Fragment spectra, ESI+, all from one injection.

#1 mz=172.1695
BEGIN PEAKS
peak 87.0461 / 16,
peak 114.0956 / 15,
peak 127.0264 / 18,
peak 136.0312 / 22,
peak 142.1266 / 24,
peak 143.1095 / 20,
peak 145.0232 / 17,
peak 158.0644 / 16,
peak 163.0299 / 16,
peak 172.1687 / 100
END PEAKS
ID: Best ion formula, uncertain: C10H22NO+. A better scan would help confirm this. Some main peaks are unassigned, so the spectrum may be mixed. tR 301 s.

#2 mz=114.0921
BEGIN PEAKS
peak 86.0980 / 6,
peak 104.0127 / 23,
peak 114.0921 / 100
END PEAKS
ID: Best ion formula, uncertain: C6H12NO+. A better scan would help confirm this. tR 299 s.

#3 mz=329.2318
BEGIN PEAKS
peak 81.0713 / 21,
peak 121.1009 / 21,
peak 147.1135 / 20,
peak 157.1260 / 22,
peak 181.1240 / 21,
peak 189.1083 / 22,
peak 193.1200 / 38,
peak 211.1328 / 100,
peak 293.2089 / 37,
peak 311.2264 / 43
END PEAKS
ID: Best ion formula, uncertain: C18H33O5+. Some main peaks are unassigned, so the spectrum may be mixed. tR 280 s.

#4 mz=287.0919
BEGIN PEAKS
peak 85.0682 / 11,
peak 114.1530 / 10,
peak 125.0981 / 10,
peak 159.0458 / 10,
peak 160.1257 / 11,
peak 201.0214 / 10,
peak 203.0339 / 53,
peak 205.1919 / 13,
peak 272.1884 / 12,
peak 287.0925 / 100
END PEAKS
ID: Best ion formula, uncertain: C16H15O5+. tR 284 s.

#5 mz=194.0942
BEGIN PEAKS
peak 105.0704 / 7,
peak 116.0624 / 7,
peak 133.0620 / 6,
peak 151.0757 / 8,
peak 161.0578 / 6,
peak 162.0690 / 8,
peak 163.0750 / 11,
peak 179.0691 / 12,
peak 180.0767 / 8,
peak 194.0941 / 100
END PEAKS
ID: Fragments with one fitting formula: 105.0704 C8H9+. tR 300 s.

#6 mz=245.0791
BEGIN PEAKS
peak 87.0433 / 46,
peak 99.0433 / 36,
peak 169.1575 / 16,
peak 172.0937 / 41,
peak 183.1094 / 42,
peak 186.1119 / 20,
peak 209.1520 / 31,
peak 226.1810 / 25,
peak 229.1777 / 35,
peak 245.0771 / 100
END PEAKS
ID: Best ion formula, uncertain: C12H14NaO4+. A better scan would help confirm this. tR 295 s.

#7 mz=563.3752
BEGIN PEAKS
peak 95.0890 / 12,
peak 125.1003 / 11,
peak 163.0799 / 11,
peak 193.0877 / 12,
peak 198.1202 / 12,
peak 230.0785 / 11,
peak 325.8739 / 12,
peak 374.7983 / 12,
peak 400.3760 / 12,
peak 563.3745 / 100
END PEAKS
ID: Best ion formula, uncertain: C27H56NaO10+. This ion alone may not settle the call. tR 297 s.

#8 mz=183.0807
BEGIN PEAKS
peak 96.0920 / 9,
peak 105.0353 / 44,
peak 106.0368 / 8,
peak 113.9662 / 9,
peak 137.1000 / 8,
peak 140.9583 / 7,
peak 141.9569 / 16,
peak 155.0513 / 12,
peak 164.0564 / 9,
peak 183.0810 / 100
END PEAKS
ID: Composition C13H11O+; not identified further. A better scan would help confirm this. tR 313 s.

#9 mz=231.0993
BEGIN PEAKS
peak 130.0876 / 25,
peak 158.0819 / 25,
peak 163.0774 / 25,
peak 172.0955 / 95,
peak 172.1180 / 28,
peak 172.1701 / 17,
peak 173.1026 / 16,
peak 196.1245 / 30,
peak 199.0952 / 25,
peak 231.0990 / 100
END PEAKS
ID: Composition C12H16NaO3+; not identified further. This ion alone may not settle the call. Some main peaks are unassigned, so the spectrum may be mixed. tR 297 s.

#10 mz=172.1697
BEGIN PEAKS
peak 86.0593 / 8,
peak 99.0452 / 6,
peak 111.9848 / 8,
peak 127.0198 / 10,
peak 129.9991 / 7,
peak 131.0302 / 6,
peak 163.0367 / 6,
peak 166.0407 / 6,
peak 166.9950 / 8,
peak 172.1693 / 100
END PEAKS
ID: Best ion formula, uncertain: C10H22NO+. tR 300 s.

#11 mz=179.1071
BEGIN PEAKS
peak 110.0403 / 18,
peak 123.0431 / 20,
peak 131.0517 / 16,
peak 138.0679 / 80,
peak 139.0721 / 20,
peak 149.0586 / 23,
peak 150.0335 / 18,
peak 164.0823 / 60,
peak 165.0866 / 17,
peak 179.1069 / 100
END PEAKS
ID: C11H15O2+; most likely C11H14O2 as [M+H]+. No structure assigned. tR 303 s.

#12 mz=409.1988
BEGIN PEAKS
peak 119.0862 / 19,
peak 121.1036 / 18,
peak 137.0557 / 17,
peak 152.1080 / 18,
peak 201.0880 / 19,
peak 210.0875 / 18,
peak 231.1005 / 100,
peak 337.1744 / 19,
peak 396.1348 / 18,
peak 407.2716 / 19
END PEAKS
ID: Fragments with one fitting formula: 152.1080 C9H14NO+, 119.0862 C9H11+. tR 303 s.

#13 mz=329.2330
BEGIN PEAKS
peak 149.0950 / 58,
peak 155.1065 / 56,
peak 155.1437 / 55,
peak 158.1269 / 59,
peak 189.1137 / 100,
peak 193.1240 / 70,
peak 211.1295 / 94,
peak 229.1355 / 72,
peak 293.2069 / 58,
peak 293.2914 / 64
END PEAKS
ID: Best ion formula, uncertain: C18H33O5+. Some main peaks are unassigned, so the spectrum may be mixed. tR 282 s.

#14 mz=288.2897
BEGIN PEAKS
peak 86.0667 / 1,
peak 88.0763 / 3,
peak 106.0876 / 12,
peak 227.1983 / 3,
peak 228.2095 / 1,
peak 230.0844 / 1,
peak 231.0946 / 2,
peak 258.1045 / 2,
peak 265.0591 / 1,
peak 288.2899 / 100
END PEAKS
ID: Composition C17H38NO2+; not identified further. tR 299 s.

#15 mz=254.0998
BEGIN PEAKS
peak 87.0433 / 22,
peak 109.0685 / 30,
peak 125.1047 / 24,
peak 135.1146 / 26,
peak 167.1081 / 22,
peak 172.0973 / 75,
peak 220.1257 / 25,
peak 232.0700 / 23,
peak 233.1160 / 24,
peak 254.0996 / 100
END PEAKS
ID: Fragments with one fitting formula: 172.0973 C8H14NO3+, 87.0433 C4H7O2+. tR 304 s.

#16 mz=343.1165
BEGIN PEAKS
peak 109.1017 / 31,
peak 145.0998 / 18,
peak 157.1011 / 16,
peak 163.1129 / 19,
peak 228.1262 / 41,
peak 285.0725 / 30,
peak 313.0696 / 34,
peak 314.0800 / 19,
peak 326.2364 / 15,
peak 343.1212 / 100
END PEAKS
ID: Fragments with one fitting formula: 157.1011 C12H13+, 109.1017 C8H13+. tR 279 s.

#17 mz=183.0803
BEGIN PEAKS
peak 100.9916 / 5,
peak 105.0338 / 57 <C7H5O+>,
peak 106.0389 / 6,
peak 141.0927 / 7,
peak 142.9596 / 6,
peak 147.1159 / 6,
peak 159.9695 / 5,
peak 165.0916 / 5,
peak 172.0761 / 4,
peak 183.0810 / 100 <C13H11O+ precursor>
END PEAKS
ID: Tentatively Benzophenone, O=C(c1ccccc1)c1ccccc1 or a related isomer (C13H10O, [M+H]+). Confidence 0.61. tR 315 s.
Possible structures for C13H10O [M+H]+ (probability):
Benzophenone, O=C(c1ccccc1)c1ccccc1: 0.44
2-cyclopenta-2,4-dien-1-ylidene-1-phenylethanone, O=C(C=C1C=CC=C1)c1ccccc1: 0.03
something else: 0.53

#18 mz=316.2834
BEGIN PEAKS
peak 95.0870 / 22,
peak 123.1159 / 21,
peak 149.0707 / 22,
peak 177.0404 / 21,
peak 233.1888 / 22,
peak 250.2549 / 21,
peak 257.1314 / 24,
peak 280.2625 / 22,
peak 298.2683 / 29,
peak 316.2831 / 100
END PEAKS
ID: Composition C18H38NO3+; not identified further. A better scan would help confirm this. Some main peaks are unassigned, so the spectrum may be mixed. tR 308 s.

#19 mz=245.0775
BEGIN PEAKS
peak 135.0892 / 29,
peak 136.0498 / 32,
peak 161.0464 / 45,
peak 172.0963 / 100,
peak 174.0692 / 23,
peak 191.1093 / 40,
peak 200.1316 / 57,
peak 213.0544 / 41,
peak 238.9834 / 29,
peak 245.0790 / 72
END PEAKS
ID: Best ion formula, uncertain: C12H14NaO4+. A better scan would help confirm this. Some main peaks are unassigned, so the spectrum may be mixed. tR 291 s.

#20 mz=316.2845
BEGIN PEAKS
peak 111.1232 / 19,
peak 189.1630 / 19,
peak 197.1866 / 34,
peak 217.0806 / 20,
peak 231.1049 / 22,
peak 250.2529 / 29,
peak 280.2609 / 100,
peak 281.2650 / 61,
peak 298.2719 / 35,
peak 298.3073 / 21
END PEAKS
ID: Composition C18H38NO3+; not identified further. Some main peaks are unassigned, so the spectrum may be mixed. tR 298 s.

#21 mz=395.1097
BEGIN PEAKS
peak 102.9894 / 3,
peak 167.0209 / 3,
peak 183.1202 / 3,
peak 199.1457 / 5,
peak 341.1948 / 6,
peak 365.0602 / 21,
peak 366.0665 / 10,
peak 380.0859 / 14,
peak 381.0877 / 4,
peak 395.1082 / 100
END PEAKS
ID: Best ion formula, uncertain: C20H20NaO7+. tR 312 s.

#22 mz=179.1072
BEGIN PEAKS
peak 121.0667 / 15,
peak 133.0611 / 17,
peak 138.0669 / 96 <C8H10O2+•>,
peak 148.0312 / 20,
peak 149.0598 / 20 <C9H9O2+>,
peak 151.0730 / 33,
peak 155.0471 / 20,
peak 164.0823 / 78 <C10H12O2+•>,
peak 165.0900 / 39 <C10H13O2+>,
peak 179.1058 / 100 <C11H15O2+ precursor>
END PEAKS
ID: C11H15O2+; most likely C11H14O2 as [M+H]+. No structure assigned. A better scan would help confirm this. Confidence 0.93. tR 299 s.
Possible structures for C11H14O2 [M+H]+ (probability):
Methyl eugenol, C=CCc1ccc(OC)c(OC)c1: 0.41
2-Allyl-1,4-dimethoxybenzene, C=CCc1cc(OC)ccc1OC: 0.05
3-methyleugenol, C=CCc1ccc(O)c(OC)c1C: 0.04
something else: 0.50

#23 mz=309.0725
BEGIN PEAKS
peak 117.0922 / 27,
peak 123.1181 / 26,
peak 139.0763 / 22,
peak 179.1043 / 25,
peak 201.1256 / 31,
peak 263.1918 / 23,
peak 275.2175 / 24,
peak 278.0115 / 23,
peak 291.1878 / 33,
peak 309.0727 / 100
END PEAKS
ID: Best ion formula, uncertain: C16H14NaO5+. This ion alone may not settle the call. Some main peaks are unassigned, so the spectrum may be mixed. tR 293 s.

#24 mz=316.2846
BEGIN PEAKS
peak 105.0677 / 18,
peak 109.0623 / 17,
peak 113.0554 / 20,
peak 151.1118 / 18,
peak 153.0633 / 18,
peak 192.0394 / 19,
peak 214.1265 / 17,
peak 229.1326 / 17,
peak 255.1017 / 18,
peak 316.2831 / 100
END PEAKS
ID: Composition C18H38NO3+; not identified further. A better scan would help confirm this. Some main peaks are unassigned, so the spectrum may be mixed. tR 308 s.

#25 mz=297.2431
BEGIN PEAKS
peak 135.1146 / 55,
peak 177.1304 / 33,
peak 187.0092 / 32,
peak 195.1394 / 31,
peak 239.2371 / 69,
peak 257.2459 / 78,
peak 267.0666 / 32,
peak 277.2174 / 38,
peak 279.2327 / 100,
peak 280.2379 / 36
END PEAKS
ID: Composition C18H33O3+; not identified further. Some main peaks are unassigned, so the spectrum may be mixed. tR 307 s.

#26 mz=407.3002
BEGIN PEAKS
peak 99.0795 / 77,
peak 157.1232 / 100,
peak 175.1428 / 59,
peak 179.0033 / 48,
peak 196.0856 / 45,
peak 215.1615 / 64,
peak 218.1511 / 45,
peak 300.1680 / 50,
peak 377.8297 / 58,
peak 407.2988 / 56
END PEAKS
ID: Best ion formula, uncertain: C21H43O7+. A better scan would help confirm this. Some main peaks are unassigned, so the spectrum may be mixed. tR 313 s.

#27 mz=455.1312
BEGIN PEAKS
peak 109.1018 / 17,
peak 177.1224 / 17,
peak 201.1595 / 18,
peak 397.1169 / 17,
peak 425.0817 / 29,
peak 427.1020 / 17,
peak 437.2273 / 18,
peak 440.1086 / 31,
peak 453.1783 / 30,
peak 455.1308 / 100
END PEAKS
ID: Best ion formula, uncertain: C22H24NaO9+. This ion alone may not settle the call. tR 307 s.

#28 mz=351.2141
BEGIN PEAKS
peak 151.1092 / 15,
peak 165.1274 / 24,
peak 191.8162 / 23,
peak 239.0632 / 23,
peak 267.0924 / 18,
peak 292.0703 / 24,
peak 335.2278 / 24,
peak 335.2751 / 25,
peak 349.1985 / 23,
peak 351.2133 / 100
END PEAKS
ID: Best ion formula, uncertain: C18H32NaO5+. This ion alone may not settle the call. tR 278 s.

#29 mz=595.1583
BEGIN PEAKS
peak 123.0776 / 10 <C6H12NaO+>,
peak 177.0894 / 12 <C9H14NaO2+>,
peak 213.1357 / 10,
peak 229.8132 / 9,
peak 288.0920 / 9,
peak 309.0743 / 100,
peak 309.1958 / 12,
peak 310.0704 / 11 <C14H14O8+•>,
peak 327.0799 / 9,
peak 329.8120 / 9
END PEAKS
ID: Best ion formula, uncertain: C32H28NaO10+. Confidence 0.79. tR 292 s.

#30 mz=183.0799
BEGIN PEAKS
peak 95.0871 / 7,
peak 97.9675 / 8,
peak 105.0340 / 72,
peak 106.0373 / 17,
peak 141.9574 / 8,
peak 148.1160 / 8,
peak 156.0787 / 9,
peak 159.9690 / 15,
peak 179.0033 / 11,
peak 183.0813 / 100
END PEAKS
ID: Best ion formula, uncertain: C13H11O+. A better scan would help confirm this. tR 311 s.

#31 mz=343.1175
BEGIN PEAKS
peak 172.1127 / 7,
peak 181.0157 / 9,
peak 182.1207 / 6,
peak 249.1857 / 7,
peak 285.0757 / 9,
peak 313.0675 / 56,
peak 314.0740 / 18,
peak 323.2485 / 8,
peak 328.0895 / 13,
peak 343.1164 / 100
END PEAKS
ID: C19H19O6+; most likely C19H18O6 as [M+H]+. No structure assigned. tR 281 s.

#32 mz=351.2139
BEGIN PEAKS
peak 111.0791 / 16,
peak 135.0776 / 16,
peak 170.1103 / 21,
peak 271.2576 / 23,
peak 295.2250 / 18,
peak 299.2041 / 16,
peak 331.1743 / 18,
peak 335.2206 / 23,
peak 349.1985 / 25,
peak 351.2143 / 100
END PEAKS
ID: Best ion formula, uncertain: C18H32NaO5+. This ion alone may not settle the call. tR 279 s.

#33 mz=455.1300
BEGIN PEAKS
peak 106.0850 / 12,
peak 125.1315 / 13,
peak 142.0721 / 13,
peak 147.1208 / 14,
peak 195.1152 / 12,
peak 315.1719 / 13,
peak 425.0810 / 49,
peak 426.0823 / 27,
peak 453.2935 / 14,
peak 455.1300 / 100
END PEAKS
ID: Best ion formula, uncertain: C22H24NaO9+. This ion alone may not settle the call. tR 305 s.

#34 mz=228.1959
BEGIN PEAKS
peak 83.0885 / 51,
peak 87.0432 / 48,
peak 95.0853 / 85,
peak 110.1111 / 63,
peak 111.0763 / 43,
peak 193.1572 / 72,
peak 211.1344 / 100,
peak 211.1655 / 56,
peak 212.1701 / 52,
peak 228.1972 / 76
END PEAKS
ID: Composition C13H26NO2+; not identified further. Some main peaks are unassigned, so the spectrum may be mixed. tR 282 s.

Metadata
Source: Homo sapiens
Acquired on: maXis
Preparation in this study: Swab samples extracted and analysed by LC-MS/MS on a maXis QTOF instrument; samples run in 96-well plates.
This injection: material: skin of right hand
Project: Amazon skin and environmental samples
Keywords: Amazon, skin, environment
